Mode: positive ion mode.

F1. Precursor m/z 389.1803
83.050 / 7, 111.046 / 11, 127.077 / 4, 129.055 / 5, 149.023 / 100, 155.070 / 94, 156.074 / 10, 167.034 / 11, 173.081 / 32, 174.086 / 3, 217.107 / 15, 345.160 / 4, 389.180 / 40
Tentatively 1,4,7,14,17-pentaoxacyclotricosane-8,13,18,23-tetrone, O=C1CCCCC(=O)OCCOC(=O)CCCCC(=O)OCCOCCO1 (C18H28O9, [M+H]+). Estimated probability 0.65. RT = 0.2 min.
Possible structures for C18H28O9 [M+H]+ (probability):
1,4,7,14,17-pentaoxacyclotricosane-8,13,18,23-tetrone, O=C1CCCCC(=O)OCCOC(=O)CCCCC(=O)OCCOCCO1 (0.65)
something else (0.35)

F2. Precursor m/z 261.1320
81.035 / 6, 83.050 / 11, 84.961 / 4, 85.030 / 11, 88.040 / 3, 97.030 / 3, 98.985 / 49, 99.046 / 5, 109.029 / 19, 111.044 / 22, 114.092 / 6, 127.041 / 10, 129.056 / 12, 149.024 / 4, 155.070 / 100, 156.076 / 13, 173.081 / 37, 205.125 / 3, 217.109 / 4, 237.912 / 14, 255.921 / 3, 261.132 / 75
Tentative composition C12H21O6+. A better scan would help confirm this. Estimated probability 0.70. RT = 0.3 min.
Possible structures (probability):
O=C(CCCCC(=O)OCCOCCO)OCCO as [M+H-H2O]+ (0.11)
1,4,7,10-tetraoxacyclohexadecane-11,16-dione, O=C1CCCCC(=O)OCCOCCOCCO1 as [M+H]+ (0.05)
something else (0.84)

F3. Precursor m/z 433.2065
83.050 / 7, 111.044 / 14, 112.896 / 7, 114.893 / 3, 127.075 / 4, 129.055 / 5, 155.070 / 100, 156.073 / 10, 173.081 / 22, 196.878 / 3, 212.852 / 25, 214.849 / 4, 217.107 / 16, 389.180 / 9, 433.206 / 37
Tentatively 1,4,7,14,17,20-hexaoxacyclohexacosane-8,13,21,26-tetrone, O=C1CCCCC(=O)OCCOCCOC(=O)CCCCC(=O)OCCOCCO1 (C20H32O10, [M+H]+). Class: Carboxylic acids and derivatives. Estimated probability 0.65. RT = 0.3 min.
Possible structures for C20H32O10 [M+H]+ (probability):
1,4,7,14,17,20-hexaoxacyclohexacosane-8,13,21,26-tetrone, O=C1CCCCC(=O)OCCOCCOC(=O)CCCCC(=O)OCCOCCO1 (0.65)
something else (0.35)

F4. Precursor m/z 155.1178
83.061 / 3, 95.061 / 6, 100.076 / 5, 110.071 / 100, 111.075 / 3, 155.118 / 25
Tentative composition C8H15N2O+. Estimated probability 0.81. RT = 0.4 min

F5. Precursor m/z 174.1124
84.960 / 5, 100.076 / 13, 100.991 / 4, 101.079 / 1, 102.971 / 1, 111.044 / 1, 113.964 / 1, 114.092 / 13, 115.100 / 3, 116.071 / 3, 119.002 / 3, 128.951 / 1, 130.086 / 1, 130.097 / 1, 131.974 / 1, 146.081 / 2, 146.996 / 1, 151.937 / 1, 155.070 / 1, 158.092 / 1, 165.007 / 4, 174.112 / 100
Likely formula C8H15NO3 ([M+H]+, ion C8H16NO3+). Estimated probability 0.87. RT = 0.4 min

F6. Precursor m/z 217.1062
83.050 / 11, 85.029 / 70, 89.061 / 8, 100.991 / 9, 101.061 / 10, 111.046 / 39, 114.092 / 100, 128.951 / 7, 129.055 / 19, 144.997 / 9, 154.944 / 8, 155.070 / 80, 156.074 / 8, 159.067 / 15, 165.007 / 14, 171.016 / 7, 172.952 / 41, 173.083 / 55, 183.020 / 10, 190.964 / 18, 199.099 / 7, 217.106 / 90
Tentative composition C9H14N4NaO+. A better scan would help confirm this. RT = 0.4 min

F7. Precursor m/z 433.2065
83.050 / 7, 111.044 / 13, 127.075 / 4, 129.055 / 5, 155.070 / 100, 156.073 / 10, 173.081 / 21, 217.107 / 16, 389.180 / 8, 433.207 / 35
Tentatively 1,4,7,14,17,20-hexaoxacyclohexacosane-8,13,21,26-tetrone, O=C1CCCCC(=O)OCCOCCOC(=O)CCCCC(=O)OCCOCCO1 (C20H32O10, [M+H]+). Class: Carboxylic acids and derivatives. Estimated probability 0.67. RT = 0.4 min.
Possible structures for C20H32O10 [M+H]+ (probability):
1,4,7,14,17,20-hexaoxacyclohexacosane-8,13,21,26-tetrone, O=C1CCCCC(=O)OCCOCCOC(=O)CCCCC(=O)OCCOCCO1 (0.67)
something else (0.33)

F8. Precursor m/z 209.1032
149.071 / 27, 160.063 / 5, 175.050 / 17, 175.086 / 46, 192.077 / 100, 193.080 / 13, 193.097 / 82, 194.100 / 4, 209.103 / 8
Likely formula C9H12N4O2 ([M+H]+, ion C9H13N4O2+). Some main peaks are unassigned, so the spectrum may be mixed. RT = 0.5 min

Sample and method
Species: Homo sapiens
Mass spectrometer: Q Exactive
Study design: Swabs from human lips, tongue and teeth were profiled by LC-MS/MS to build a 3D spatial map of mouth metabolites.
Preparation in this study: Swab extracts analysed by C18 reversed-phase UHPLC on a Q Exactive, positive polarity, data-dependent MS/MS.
Material: mouth swab
Method: C18 RP-UHPLC, Q Exactive, positive mode
Study: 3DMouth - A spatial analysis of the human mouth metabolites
Tags: Human, Swab, Mouth, Teeth
